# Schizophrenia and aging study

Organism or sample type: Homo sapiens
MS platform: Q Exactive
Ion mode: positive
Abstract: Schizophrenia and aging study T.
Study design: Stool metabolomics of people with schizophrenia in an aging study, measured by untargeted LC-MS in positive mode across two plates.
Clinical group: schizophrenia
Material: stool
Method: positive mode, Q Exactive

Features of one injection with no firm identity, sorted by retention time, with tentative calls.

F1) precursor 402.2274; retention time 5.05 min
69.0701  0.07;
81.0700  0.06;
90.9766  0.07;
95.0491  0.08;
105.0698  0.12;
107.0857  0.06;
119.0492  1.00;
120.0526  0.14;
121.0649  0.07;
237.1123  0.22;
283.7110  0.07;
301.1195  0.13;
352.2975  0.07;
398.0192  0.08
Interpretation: Ion formula probably C23H32NO5+. This scan alone may not settle the call. Estimated probability 0.78.
Peak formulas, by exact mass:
- m/z 237.1123 C13H17O4+
- m/z 121.0649 C8H9O+
- m/z 119.0492 C8H7O+
- m/z 107.0857 C8H11+
- m/z 105.0698 C8H9+
- m/z 95.0491 C6H7O+
- m/z 81.0700 C6H9+
- m/z 69.0701 C5H9+

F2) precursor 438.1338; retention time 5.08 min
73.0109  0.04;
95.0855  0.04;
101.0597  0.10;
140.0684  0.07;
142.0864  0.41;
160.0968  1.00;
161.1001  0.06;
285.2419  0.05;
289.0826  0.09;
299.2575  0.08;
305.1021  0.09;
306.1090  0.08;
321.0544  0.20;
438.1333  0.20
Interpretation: Tentative formulas, best first: C19H24N3O7S+ (74% of fragment height). Fragments with one fitting formula: 160.0968 C7H14NO3+, 142.0864 C7H12NO2+, 101.0597 C5H9O2+.

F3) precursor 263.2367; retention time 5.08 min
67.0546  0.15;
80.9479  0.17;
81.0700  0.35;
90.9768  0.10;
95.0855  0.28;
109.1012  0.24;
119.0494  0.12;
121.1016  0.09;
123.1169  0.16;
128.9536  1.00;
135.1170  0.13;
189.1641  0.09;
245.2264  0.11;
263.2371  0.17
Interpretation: Ion formula probably C18H31O+. Estimated probability 0.74.
Peak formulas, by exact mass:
- m/z 263.2371 C18H31O+ (precursor)
- m/z 245.2264 C18H29+
- m/z 189.1641 C14H21+
- m/z 135.1170 C10H15+
- m/z 123.1169 C9H15+
- m/z 121.1016 C9H13+
- m/z 109.1012 C8H13+
- m/z 95.0855 C7H11+
- m/z 81.0700 C6H9+
- m/z 67.0546 C5H7+
Chance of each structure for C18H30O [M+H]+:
- 9,12,15-octadecatrienal, CCC=CCC=CCC=CCCCCCCCC=O 14%
- not listed 86%

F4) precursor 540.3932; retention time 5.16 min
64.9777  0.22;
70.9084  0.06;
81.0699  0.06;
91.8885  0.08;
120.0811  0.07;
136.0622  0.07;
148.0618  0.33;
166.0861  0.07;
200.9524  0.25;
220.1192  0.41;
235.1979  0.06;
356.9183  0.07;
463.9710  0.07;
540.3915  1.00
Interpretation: Fragments with one fitting formula: 148.0618 C6H6N5+, 136.0622 C5H6N5+, 120.0811 C8H10N+, 81.0699 C6H9+. Commonly read as 136.0622 (protonated adenine), 120.0811 (phenylalanine immonium), though other structures fit.

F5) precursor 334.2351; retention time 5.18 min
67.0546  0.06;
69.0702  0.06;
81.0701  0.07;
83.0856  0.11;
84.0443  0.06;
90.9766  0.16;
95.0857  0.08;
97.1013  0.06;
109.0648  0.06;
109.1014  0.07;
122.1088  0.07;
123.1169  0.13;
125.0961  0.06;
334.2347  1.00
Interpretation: Ion formula probably C18H33NNaO3+. This ion alone may not settle the call. Estimated probability 0.84.
Peak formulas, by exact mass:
- m/z 334.2347 C18H33NNaO3+ (precursor)
- m/z 125.0961 C8H13O+
- m/z 123.1169 C9H15+
- m/z 109.1014 C8H13+
- m/z 109.0648 C7H9O+
- m/z 97.1013 C7H13+
- m/z 95.0857 C7H11+
- m/z 84.0443 C4H6NO+
- m/z 83.0856 C6H11+
- m/z 81.0701 C6H9+
- m/z 69.0702 C5H9+
- m/z 67.0546 C5H7+

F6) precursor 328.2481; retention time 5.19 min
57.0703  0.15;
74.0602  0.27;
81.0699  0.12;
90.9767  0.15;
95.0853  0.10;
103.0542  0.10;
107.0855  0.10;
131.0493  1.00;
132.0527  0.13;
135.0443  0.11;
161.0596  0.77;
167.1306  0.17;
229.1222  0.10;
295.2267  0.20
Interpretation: Ion formula probably C18H34NO4+. Estimated probability 0.82.
Peak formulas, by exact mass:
- m/z 161.0596 C10H9O2+
- m/z 135.0443 C8H7O2+
- m/z 131.0493 C9H7O+
- m/z 107.0855 C8H11+
- m/z 103.0542 C8H7+
- m/z 95.0853 C7H11+
- m/z 81.0699 C6H9+
- m/z 57.0703 C4H9+

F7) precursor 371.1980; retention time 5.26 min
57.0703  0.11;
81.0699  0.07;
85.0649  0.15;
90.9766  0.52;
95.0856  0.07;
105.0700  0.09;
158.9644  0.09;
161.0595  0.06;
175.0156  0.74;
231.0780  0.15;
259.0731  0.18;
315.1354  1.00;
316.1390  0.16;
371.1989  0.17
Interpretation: Ion formula probably C19H32O5P+. This ion alone may not settle the call. Estimated probability 0.73.
Peak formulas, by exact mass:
- m/z 371.1989 C19H32O5P+ (precursor)
- m/z 315.1354 C15H24O5P+
- m/z 259.0731 C11H16O5P+
- m/z 231.0780 C10H16O4P+
- m/z 175.0156 C6H8O4P+
- m/z 161.0595 C10H9O2+
- m/z 105.0700 C8H9+
- m/z 95.0856 C7H11+
- m/z 85.0649 C5H9O+
- m/z 81.0699 C6H9+
- m/z 57.0703 C4H9+

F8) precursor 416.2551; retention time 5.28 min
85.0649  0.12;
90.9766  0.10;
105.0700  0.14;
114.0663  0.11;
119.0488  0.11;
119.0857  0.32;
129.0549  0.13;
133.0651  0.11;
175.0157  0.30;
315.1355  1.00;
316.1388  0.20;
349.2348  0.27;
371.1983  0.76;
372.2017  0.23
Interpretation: Neutral losses: C2H7N to 371.1983. Fragments with one fitting formula: 129.0549 C6H9O3+, 119.0857 C9H11+, 119.0488 C8H7O+, 114.0663 C4H8N3O+, 105.0700 C8H9+, 85.0649 C5H9O+.

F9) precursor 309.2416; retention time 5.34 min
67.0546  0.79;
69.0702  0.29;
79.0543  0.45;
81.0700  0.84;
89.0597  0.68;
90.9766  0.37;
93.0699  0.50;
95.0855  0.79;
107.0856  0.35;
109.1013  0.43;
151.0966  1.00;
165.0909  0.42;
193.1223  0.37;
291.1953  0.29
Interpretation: Composition C19H33O3+; not identified further. Estimated probability 1.00.
Peak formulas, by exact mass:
- m/z 193.1223 C12H17O2+
- m/z 165.0909 C10H13O2+
- m/z 109.1013 C8H13+
- m/z 107.0856 C8H11+
- m/z 95.0855 C7H11+
- m/z 93.0699 C7H9+
- m/z 81.0700 C6H9+
- m/z 79.0543 C6H7+
- m/z 69.0702 C5H9+
- m/z 67.0546 C5H7+
Chance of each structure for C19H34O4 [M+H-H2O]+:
- Avocadyne Acetate, C#CCCCCCCCCCCCC(O)CC(O)COC(C)=O 11%
- not listed 89%

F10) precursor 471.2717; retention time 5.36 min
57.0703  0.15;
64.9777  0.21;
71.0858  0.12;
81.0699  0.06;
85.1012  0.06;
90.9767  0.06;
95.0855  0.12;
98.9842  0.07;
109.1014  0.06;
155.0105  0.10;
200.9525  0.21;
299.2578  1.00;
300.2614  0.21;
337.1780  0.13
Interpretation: Probably LPG 15:0, C21H43O9P, as [M+H]+. Estimated probability 0.88.
Peak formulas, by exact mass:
- m/z 337.1780 C15H30O6P+
- m/z 299.2578 C18H35O3+
- m/z 155.0105 C3H8O5P+
- m/z 109.1014 C8H13+
- m/z 98.9842 H4O4P+
- m/z 95.0855 C7H11+
- m/z 85.1012 C6H13+
- m/z 81.0699 C6H9+
- m/z 71.0858 C5H11+
- m/z 57.0703 C4H9+

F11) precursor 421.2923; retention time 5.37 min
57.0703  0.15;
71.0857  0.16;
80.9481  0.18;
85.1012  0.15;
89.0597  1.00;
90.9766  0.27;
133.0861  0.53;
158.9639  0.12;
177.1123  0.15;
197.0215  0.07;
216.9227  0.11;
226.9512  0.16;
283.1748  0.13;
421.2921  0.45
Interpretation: Ion formula probably C23H42NaO5+. This scan alone may not settle the call. Estimated probability 0.74.
Peak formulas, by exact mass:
- m/z 421.2921 C23H42NaO5+ (precursor)
- m/z 85.1012 C6H13+
- m/z 71.0857 C5H11+
- m/z 57.0703 C4H9+

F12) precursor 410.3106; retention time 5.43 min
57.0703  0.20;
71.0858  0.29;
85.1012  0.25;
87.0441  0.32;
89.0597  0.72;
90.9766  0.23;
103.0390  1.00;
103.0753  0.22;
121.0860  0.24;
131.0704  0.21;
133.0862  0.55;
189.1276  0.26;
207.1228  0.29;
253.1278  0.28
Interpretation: [M+NH4]+ of C20H40O7; a weak lead is 2-[2-[2-[2-(2-decoxyethoxy)ethoxy]ethoxy]ethoxy]acetic acid, CCCCCCCCCCOCCOCCOCCOCCOCC(=O)O or something close to it. Estimated probability 0.55.
Peak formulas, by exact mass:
- m/z 253.1278 C10H21O7+
- m/z 207.1228 C9H19O5+
- m/z 189.1276 C13H17O+
- m/z 133.0862 C6H13O3+
- m/z 131.0704 C6H11O3+
- m/z 121.0860 C5H13O3+
- m/z 103.0753 C5H11O2+
- m/z 103.0390 C4H7O3+
- m/z 89.0597 C4H9O2+
- m/z 87.0441 C4H7O2+
- m/z 85.1012 C6H13+
- m/z 71.0858 C5H11+
- m/z 57.0703 C4H9+
Chance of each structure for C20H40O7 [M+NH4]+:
- 2-[2-[2-[2-(2-decoxyethoxy)ethoxy]ethoxy]ethoxy]acetic acid, CCCCCCCCCCOCCOCCOCCOCCOCC(=O)O 55%
- not listed 45%

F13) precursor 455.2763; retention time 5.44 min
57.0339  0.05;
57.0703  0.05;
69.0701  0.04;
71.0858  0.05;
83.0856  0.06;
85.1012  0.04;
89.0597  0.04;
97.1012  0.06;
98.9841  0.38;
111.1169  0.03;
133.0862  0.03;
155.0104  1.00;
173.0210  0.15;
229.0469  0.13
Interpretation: Tentatively the lipid LPG O-15:1 (C21H43O8P, [M+H]+). Estimated probability 0.50.
Peak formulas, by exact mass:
- m/z 229.0469 C6H14O7P+
- m/z 173.0210 C3H10O6P+
- m/z 155.0104 C3H8O5P+
- m/z 98.9841 H4O4P+
- m/z 97.1012 C7H13+
- m/z 89.0597 C4H9O2+
- m/z 83.0856 C6H11+
- m/z 71.0858 C5H11+
- m/z 57.0703 C4H9+
- m/z 57.0339 C3H5O+

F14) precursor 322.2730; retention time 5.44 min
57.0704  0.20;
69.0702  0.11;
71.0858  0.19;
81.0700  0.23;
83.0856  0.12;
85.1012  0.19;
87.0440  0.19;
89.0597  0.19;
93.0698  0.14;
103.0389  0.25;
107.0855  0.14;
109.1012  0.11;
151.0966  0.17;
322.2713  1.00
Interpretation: Fragments with one fitting formula: 109.1012 C8H13+, 107.0855 C8H11+, 103.0389 C4H7O3+, 93.0698 C7H9+, 89.0597 C4H9O2+, 87.0440 C4H7O2+, 85.1012 C6H13+, 83.0856 C6H11+, 81.0700 C6H9+, 71.0858 C5H11+, 69.0702 C5H9+, 57.0704 C4H9+. Commonly read as 89.0597 (polyethylene glycol unit), though other structures fit.

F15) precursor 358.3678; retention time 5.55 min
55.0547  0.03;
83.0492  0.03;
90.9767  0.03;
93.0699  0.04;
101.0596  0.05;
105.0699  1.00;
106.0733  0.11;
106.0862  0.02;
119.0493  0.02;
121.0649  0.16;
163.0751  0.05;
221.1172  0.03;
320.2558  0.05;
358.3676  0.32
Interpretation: Ion formula probably C22H48NO2+.

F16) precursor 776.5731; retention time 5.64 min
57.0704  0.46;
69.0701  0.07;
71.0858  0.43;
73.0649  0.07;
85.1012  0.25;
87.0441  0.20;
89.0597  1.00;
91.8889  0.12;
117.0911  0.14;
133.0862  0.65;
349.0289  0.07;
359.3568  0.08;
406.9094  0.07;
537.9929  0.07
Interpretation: C38H82NO14+; most likely C38H78O14 as [M+NH4]+. No structure assigned. Class: Organooxygen compounds. Estimated probability 0.90.
Peak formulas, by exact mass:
- m/z 133.0862 C6H13O3+
- m/z 117.0911 C6H13O2+
- m/z 89.0597 C4H9O2+
- m/z 87.0441 C4H7O2+
- m/z 85.1012 C6H13+
- m/z 73.0649 C4H9O+
- m/z 71.0858 C5H11+
- m/z 69.0701 C5H9+
- m/z 57.0704 C4H9+
Chance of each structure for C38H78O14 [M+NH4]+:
- CCCCCCCCCCCCOCCOCCOCCOCCOCCOCCOCCOCCOCCOCCOCCOCCOCCO 47%
- not listed 53%

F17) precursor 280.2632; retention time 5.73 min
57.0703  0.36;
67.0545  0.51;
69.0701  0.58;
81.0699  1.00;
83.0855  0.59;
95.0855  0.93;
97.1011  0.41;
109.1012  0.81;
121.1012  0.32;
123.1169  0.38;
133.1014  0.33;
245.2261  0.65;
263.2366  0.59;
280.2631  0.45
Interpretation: Composition C18H34NO+; not identified further. Class: Fatty Acyls. Estimated probability 1.00.
Peak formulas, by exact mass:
- m/z 280.2631 C18H34NO+ (precursor)
- m/z 263.2366 C18H31O+
- m/z 245.2261 C18H29+
- m/z 133.1014 C10H13+
- m/z 123.1169 C9H15+
- m/z 121.1012 C9H13+
- m/z 109.1012 C8H13+
- m/z 97.1011 C7H13+
- m/z 95.0855 C7H11+
- m/z 83.0855 C6H11+
- m/z 81.0699 C6H9+
- m/z 69.0701 C5H9+
- m/z 67.0545 C5H7+
- m/z 57.0703 C4H9+

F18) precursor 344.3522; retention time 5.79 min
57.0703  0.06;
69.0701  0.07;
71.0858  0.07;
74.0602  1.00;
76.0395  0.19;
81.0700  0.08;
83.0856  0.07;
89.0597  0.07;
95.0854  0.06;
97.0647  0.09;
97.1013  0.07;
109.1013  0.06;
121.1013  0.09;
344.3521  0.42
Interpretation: Ion formula probably C21H46NO2+. Estimated probability 0.51.
Peak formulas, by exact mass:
- m/z 344.3521 C21H46NO2+ (precursor)
- m/z 121.1013 C9H13+
- m/z 109.1013 C8H13+
- m/z 97.1013 C7H13+
- m/z 97.0647 C6H9O+
- m/z 95.0854 C7H11+
- m/z 83.0856 C6H11+
- m/z 81.0700 C6H9+
- m/z 76.0395 C2H6NO2+
- m/z 74.0602 C3H8NO+
- m/z 71.0858 C5H11+
- m/z 69.0701 C5H9+
- m/z 57.0703 C4H9+

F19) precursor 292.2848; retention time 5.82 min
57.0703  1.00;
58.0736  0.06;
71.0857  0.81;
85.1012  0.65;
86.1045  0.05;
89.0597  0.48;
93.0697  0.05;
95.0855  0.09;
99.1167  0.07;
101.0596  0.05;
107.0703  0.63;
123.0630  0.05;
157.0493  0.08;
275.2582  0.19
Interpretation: [M+NH4]+ of C16H34O3; probably 2-(2-dodecoxyethoxy)ethanol, CCCCCCCCCCCCOCCOCCO or a near isomer. Class: Organooxygen compounds. Estimated probability 0.75.
Peak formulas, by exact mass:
- m/z 275.2582 C16H35O3+
- m/z 107.0703 C4H11O3+
- m/z 101.0596 C5H9O2+
- m/z 99.1167 C7H15+
- m/z 95.0855 C7H11+
- m/z 93.0697 C7H9+
- m/z 85.1012 C6H13+
- m/z 71.0857 C5H11+
- m/z 57.0703 C4H9+
Chance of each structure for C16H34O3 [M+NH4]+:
- 2-(2-dodecoxyethoxy)ethanol, CCCCCCCCCCCCOCCOCCO 75%
- 2-[2-(10-methylundecoxy)ethoxy]ethanol, CC(C)CCCCCCCCCOCCOCCO 3%
- not listed 22%

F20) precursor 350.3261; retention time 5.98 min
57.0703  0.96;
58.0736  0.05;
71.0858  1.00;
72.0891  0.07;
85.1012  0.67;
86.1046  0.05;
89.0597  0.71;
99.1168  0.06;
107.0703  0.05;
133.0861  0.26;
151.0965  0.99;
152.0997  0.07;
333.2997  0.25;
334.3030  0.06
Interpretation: [M+NH4]+ of C19H40O4; a weak lead is 2-[2-(2-tridecoxyethoxy)ethoxy]ethanol, CCCCCCCCCCCCCOCCOCCOCCO or something close to it. Estimated probability 0.59.
Peak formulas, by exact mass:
- m/z 333.2997 C19H41O4+
- m/z 151.0965 C6H15O4+
- m/z 107.0703 C4H11O3+
- m/z 99.1168 C7H15+
- m/z 85.1012 C6H13+
- m/z 71.0858 C5H11+
- m/z 57.0703 C4H9+
Chance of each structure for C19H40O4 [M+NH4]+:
- 2-[2-(2-tridecoxyethoxy)ethoxy]ethanol, CCCCCCCCCCCCCOCCOCCOCCO 59%
- 2-[2-[2-(11-methyldodecoxy)ethoxy]ethoxy]ethanol, CC(C)CCCCCCCCCCOCCOCCOCCO 7%
- not listed 34%

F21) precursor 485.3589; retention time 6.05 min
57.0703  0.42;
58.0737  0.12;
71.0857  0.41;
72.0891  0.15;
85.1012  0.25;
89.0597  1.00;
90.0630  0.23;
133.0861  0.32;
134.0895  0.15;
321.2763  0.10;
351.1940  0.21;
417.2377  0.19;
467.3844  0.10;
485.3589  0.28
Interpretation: Tentative formulas, best first: C26H49N2O6+ (43% of fragment height). Fragments with one fitting formula: 133.0861 C6H13O3+, 89.0597 C4H9O2+, 85.1012 C6H13+, 71.0857 C5H11+, 57.0703 C4H9+. Commonly read as 133.0861 (polyethylene glycol unit), 89.0597 (polyethylene glycol unit), though other structures fit.

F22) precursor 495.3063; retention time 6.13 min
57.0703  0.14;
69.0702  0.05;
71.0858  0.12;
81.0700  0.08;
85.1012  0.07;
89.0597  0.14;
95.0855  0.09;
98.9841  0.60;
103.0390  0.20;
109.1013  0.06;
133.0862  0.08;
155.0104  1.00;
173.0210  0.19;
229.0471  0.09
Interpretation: C24H48O8P+; most likely C24H47O8P as [M+H]+. No structure assigned. Class: Glycerophospholipids. Estimated probability 0.96.
Peak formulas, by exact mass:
- m/z 229.0471 C6H14O7P+
- m/z 173.0210 C3H10O6P+
- m/z 155.0104 C3H8O5P+
- m/z 133.0862 C6H13O3+
- m/z 109.1013 C8H13+
- m/z 103.0390 C4H7O3+
- m/z 98.9841 H4O4P+
- m/z 95.0855 C7H11+
- m/z 89.0597 C4H9O2+
- m/z 85.1012 C6H13+
- m/z 81.0700 C6H9+
- m/z 71.0858 C5H11+
- m/z 69.0702 C5H9+
- m/z 57.0703 C4H9+

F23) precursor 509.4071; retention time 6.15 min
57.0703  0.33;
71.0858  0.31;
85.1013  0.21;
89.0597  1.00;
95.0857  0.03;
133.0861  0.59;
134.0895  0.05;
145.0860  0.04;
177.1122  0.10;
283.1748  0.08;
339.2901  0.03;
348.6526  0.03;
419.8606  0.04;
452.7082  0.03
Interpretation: Fragments with one fitting formula: 133.0861 C6H13O3+, 89.0597 C4H9O2+, 85.1013 C6H13+, 71.0858 C5H11+, 57.0703 C4H9+. Commonly read as 133.0861 (polyethylene glycol unit), 89.0597 (polyethylene glycol unit), though other structures fit.

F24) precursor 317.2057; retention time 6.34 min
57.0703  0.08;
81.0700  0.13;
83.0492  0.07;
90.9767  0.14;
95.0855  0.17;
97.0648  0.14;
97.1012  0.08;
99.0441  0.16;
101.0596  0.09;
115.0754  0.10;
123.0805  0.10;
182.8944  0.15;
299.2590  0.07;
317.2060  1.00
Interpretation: Fragments with one fitting formula: 123.0805 C8H11O+, 115.0754 C6H11O2+, 101.0596 C5H9O2+, 99.0441 C5H7O2+, 97.1012 C7H13+, 97.0648 C6H9O+, 95.0855 C7H11+, 83.0492 C5H7O+, 81.0700 C6H9+, 57.0703 C4H9+.

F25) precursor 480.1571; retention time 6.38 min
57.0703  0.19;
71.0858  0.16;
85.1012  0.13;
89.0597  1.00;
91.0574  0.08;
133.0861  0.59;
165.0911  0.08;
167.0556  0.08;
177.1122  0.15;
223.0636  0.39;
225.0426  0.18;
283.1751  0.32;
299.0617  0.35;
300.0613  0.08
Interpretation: Fragments with one fitting formula: 165.0911 C10H13O2+, 133.0861 C6H13O3+, 89.0597 C4H9O2+, 85.1012 C6H13+, 71.0858 C5H11+, 57.0703 C4H9+. Commonly read as 133.0861 (polyethylene glycol unit), 89.0597 (polyethylene glycol unit), though other structures fit.

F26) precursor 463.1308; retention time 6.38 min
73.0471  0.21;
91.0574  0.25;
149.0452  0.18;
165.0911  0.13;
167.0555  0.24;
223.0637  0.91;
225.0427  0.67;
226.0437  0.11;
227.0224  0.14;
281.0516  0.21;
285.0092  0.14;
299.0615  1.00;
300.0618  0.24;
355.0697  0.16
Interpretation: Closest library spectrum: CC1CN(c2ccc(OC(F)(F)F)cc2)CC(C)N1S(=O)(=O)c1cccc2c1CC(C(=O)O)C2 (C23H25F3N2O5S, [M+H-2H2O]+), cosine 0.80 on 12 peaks; too weak to name it. Fragments with one fitting formula: 165.0911 C10H13O2+.

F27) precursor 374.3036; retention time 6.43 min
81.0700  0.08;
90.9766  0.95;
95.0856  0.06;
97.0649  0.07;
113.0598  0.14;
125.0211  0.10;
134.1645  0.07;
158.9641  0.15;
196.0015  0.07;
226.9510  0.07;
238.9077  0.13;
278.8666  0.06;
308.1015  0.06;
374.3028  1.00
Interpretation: Fragments with one fitting formula: 113.0598 C6H9O2+, 97.0649 C6H9O+, 95.0856 C7H11+, 81.0700 C6H9+.

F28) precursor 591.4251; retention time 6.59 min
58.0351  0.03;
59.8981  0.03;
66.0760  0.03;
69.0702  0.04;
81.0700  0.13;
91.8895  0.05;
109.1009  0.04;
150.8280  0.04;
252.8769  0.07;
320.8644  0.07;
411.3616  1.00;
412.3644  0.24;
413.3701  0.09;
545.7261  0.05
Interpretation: C35H59O7+; most likely C35H58O7 as [M+H]+. No structure assigned. This scan alone may not settle the call. Estimated probability 0.80.
Peak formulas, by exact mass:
- m/z 411.3616 C29H47O+
- m/z 109.1009 C8H13+
- m/z 81.0700 C6H9+
- m/z 69.0702 C5H9+
Chance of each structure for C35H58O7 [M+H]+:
- CCC(CCC(C)C1CCC2C3C(=O)C=C4CC(OC5OC(CO)C(O)C(O)C5O)CCC4(C)C3CCC12C)C(C)C 35%
- not listed 65%

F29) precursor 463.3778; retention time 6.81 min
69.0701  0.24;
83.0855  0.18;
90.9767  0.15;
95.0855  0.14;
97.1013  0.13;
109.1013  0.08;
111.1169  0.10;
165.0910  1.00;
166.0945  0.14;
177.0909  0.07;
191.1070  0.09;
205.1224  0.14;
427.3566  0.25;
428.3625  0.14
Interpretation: [M+H]+ of C29H50O4; a weak lead is Cc1c(C)c2c(c(C)c1O)CCC(C)(CCCC(C)CCCC(C)(O)CCCC(C)(C)O)O2 or something close to it. Estimated probability 0.52.
Peak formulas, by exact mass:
- m/z 427.3566 C29H47O2+
- m/z 205.1224 C13H17O2+
- m/z 191.1070 C12H15O2+
- m/z 177.0909 C11H13O2+
- m/z 165.0910 C10H13O2+
- m/z 111.1169 C8H15+
- m/z 109.1013 C8H13+
- m/z 97.1013 C7H13+
- m/z 95.0855 C7H11+
- m/z 83.0855 C6H11+
- m/z 69.0701 C5H9+
Chance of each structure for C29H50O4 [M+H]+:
- Cc1c(C)c2c(c(C)c1O)CCC(C)(CCCC(C)CCCC(C)(O)CCCC(C)(C)O)O2 39%
- Cc1c(C)c2c(c(C)c1O)CCC(C)(CCCC(C)CC(O)CC(C)CCCC(C)(C)O)O2 6%
- not listed 55%
